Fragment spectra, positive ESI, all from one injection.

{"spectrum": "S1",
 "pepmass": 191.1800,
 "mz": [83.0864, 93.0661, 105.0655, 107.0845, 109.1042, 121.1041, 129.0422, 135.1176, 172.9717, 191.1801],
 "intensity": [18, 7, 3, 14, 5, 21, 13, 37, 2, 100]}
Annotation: Ion formula C14H23+; adduct and structure open. A better scan would help confirm this. Retention time: 915 s.

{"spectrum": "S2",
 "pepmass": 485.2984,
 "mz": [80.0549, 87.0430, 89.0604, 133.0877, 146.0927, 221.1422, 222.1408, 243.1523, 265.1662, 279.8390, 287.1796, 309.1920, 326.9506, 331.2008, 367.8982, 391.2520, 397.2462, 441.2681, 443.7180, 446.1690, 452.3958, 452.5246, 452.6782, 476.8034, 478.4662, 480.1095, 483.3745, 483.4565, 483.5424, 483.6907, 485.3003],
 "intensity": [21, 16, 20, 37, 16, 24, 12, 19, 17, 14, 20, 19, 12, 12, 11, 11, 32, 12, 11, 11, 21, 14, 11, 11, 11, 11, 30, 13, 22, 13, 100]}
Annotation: Ion formula probably C22H45O11+. Retention time: 886 s.

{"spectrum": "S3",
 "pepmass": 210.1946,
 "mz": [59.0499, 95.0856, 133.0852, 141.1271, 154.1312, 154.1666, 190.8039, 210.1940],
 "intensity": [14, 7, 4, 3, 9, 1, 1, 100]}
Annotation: Precursor loses C4H8 to 154.1312. No formula scored well. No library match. Retention time: 895 s.

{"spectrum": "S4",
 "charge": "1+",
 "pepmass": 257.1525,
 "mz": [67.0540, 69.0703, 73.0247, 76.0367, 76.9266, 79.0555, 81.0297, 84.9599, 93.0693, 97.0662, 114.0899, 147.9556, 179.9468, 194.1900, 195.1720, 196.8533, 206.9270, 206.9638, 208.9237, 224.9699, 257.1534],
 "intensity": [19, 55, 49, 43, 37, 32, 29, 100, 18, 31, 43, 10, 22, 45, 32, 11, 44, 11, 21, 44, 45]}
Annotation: No formula scored well. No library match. Retention time: 852 s.

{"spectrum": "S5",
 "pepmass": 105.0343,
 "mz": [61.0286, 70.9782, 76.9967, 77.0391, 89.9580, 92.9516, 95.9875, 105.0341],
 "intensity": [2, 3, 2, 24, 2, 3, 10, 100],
 "annotation": ["", "", "", "C6H5+", "", "", "", "C7H5O+ precursor"]}
Annotation: Ion formula probably C7H5O+. Estimated probability 0.74. Retention time: 853 s.
Candidates for C7H4O [M+H]+, with the chance of each: bicyclo[3.1.0]hexa-1,3,5-triene-2-carbaldehyde, O=Cc1ccc2cc1-2: 0.12; bicyclo[4.1.0]hepta-1,3,5-trien-7-one, O=c1c2ccccc12: 0.03; other: 0.85

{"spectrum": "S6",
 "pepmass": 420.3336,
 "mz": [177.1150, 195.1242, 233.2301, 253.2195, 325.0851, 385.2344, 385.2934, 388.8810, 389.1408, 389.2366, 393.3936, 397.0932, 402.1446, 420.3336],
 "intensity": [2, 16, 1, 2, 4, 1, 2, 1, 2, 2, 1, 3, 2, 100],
 "annotation": ["", "C8H19O5+", "", "", "", "", "C22H41O5+", "", "", "", "", "", "", "C22H46NO6+ precursor"]}
Annotation: Tentatively Span 40, CCCCCCCCCCCCCCCC(=O)OCC(O)C1OCC(O)C1O or a related isomer (C22H42O6, [M+NH4]+). Estimated probability 0.60. Retention time: 926 s.
Candidates for C22H42O6 [M+NH4]+, with the chance of each: Span 40, CCCCCCCCCCCCCCCC(=O)OCC(O)C1OCC(O)C1O: 0.39; other: 0.61

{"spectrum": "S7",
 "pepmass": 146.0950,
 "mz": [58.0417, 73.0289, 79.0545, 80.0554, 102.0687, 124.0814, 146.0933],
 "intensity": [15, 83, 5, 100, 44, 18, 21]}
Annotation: No formula scored well. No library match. Retention time: 882 s.

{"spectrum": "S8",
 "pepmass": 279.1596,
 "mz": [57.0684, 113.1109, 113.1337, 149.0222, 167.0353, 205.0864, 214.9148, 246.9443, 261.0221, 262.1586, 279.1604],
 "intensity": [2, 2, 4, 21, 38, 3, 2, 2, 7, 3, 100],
 "annotation": ["", "", "C8H17+", "", "C8H7O4+", "C12H13O3+", "", "", "", "", "C16H23O4+ precursor"]}
Annotation: Tentatively Dibutyl phthalate, CCCCOC(=O)c1ccccc1C(=O)OCCCC or a related isomer (C16H22O4, [M+H]+). A better scan would help confirm this. Estimated probability 0.61. Retention time: 929 s.
Candidates for C16H22O4 [M+H]+, with the chance of each: Dibutyl phthalate, CCCCOC(=O)c1ccccc1C(=O)OCCCC: 0.61; Diisobutyl phthalate, CC(C)COC(=O)c1ccccc1C(=O)OCC(C)C: 0.05; other: 0.34

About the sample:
Species: Mus musculus
Acquired on: 6545 Q-TOF LC/MS
Extract: chloroform-methanol-water (1:3:1)
Material: bronchoalveolar lavage fluid
Health: ARDS (acute respiratory distress syndrome)
Treatment: sham
Latitude and longitude as deposited: 40.00 N, 83.02 W
Project: Untargeted metabolomics of mice BALF (treatment of ARDS with EVs)
Keywords: BALF, Mouse, ARDS, Lung inflammation, Extracellular vesicles
